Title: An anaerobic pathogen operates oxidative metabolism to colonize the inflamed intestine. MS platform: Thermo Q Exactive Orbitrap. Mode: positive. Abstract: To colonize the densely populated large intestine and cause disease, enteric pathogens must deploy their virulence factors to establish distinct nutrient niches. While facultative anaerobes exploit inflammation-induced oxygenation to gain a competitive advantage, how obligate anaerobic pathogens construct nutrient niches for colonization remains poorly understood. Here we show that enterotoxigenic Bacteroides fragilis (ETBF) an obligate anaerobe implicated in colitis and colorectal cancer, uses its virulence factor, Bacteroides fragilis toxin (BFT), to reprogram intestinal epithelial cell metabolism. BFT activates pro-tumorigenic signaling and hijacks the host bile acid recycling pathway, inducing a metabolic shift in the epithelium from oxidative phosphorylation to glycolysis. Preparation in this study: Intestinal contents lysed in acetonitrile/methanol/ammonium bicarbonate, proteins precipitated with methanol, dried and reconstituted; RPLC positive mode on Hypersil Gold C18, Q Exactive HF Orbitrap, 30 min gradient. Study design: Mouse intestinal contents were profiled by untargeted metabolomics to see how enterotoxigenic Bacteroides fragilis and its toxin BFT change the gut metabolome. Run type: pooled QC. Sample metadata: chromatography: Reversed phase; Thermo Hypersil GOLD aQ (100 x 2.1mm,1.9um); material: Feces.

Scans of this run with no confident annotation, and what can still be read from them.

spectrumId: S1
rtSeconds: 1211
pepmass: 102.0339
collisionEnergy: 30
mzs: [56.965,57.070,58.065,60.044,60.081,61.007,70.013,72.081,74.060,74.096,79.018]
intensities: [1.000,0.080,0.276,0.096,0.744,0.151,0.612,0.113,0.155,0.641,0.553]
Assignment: No formula scored well. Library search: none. The spectrum may be mixed.

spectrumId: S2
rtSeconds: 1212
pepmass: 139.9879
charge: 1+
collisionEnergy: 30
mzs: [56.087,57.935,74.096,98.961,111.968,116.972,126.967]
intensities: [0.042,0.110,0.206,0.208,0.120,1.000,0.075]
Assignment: Reads as nickel adduct ion (NiC4H6N2+). (p = 0.60)

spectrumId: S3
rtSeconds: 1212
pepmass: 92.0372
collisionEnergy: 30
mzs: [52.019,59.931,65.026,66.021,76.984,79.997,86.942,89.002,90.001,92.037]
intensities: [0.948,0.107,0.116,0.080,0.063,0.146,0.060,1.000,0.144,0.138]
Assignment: Precursor loses HCN to 65.026. By mass alone: 52.019 C3H2N+. No formula scored well. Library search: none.

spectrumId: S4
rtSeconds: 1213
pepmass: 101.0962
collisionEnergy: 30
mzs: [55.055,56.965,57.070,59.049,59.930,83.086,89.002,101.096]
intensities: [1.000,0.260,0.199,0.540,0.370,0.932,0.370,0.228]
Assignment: Precursor loses H2O to 83.086, C3H6 to 59.049, C2H6O to 55.055. Peaks explained: 83.086 C6H11+, 55.055 C4H7+. C6H13O+; most likely C6H12O as [M+H]+. No structure assigned. (p = 0.90) The spectrum may be mixed.
Chance of each structure for C6H12O [M+H]+: 0.34 Methyl isobutyl ketone, CC(=O)CC(C)C; 0.03 3-Hexen-1-ol, CCC=CCCO; 0.03 Ethyl isopropyl ketone, CCC(=O)C(C)C; 0.60 none of these

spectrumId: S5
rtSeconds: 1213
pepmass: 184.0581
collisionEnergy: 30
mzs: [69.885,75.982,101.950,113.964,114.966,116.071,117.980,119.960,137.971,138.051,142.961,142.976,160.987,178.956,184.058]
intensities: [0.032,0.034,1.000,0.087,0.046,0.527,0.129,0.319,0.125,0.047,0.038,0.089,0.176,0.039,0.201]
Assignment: Likely inorganic or metal-containing ion. (p = 0.80)

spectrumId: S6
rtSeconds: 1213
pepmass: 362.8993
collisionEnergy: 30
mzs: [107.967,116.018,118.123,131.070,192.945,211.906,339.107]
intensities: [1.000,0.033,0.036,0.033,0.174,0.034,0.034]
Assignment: Reads as salt cluster ion (N4O12Na5+). (p = 0.96)

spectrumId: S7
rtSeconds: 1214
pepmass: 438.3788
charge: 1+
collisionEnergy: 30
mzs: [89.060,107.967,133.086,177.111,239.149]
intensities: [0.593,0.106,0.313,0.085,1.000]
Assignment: C23H52NO6+; most likely C23H48O6 as [M+NH4]+. No structure assigned. Class: Organooxygen compounds. (p = 0.92).
Chance of each structure for C23H48O6 [M+NH4]+: 0.15 2-[2-[2-[2-(2-tridecoxyethoxy)ethoxy]ethoxy]ethoxy]ethanol, CCCCCCCCCCCCCOCCOCCOCCOCCOCCO; 0.05 CCCCCCCCCCCC(C)OCCOCCOCCOCCOCCO (in silico); 0.80 none of these

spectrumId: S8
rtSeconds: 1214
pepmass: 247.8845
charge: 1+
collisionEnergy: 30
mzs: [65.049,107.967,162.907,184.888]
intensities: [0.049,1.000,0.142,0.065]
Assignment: Likely inorganic or metal-containing ion. This scan alone may not settle the call. (p = 0.78)

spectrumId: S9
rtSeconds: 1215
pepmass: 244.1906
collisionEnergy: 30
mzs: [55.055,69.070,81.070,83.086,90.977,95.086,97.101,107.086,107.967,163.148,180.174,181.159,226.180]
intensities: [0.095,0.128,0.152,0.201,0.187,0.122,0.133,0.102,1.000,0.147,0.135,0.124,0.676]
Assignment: Precursor loses H2O to 226.180, CH2O2 + H2O to 180.174. Peaks explained: 226.180 C13H24NO2+, 180.174 C12H22N+, 163.148 C12H19+, 97.101 C7H13+, 83.086 C6H11+, 81.070 C6H9+. C13H26NO3+; most likely C13H25NO3 as [M+H]+. No structure assigned. (p = 0.94).
Chance of each structure for C13H25NO3 [M+H]+: 0.12 13-amino-13-oxotridecanoic acid, NC(=O)CCCCCCCCCCCC(=O)O (in silico); 0.88 none of these

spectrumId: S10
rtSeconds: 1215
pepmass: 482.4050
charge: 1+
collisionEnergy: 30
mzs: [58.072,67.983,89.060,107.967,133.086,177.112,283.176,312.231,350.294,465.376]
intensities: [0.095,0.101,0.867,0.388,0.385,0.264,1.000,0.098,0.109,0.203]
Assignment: C25H56NO7+; most likely C25H52O7 as [M+NH4]+. No structure assigned. (p = 0.89).
Chance of each structure for C25H52O7 [M+NH4]+: 0.28 CCCCCCCCCCCCCOCCOCCOCCOCCOCCOCCO; 0.06 CCCCCCCCCCCC(C)OCCOCCOCCOCCOCCOCCO (in silico); 0.66 none of these

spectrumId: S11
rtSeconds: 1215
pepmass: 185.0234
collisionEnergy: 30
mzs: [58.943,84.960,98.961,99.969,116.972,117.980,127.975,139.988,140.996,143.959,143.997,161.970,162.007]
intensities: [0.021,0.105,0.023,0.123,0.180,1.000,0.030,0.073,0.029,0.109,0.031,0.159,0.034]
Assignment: Likely inorganic or metal-containing ion. (p = 0.80) The spectrum may be mixed.

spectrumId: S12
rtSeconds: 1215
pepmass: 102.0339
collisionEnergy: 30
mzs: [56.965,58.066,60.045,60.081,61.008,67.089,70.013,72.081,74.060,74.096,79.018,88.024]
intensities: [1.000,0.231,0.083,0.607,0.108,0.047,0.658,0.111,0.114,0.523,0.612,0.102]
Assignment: No formula scored well. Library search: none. The spectrum may be mixed.

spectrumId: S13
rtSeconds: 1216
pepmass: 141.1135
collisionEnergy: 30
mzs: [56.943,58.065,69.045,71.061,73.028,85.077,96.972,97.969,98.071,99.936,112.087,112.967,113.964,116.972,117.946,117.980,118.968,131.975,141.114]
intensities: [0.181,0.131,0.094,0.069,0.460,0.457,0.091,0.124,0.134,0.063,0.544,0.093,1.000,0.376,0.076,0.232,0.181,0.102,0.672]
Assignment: Peaks explained: 112.087 C5H10N3+, 98.071 C4H8N3+, 85.077 C4H9N2+. Ion formula C6H13N4+; adduct and structure open. Much of the strong signal is not assigned to this ion. The spectrum may be mixed.

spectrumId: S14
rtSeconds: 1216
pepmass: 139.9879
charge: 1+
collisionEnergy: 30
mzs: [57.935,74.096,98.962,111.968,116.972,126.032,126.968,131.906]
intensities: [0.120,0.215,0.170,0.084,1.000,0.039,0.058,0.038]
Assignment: Likely inorganic or metal-containing ion. This scan alone may not settle the call. (p = 0.78)

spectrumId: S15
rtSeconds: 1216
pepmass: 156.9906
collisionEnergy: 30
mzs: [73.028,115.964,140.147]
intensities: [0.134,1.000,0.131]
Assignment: Likely inorganic or metal-containing ion. This scan alone may not settle the call. (p = 0.78)

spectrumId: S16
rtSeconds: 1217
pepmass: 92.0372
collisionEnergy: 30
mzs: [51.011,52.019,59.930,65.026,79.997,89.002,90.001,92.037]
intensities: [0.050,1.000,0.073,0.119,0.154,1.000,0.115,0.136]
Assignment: Precursor loses HCN to 65.026. By mass alone: 52.019 C3H2N+. No formula scored well. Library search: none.
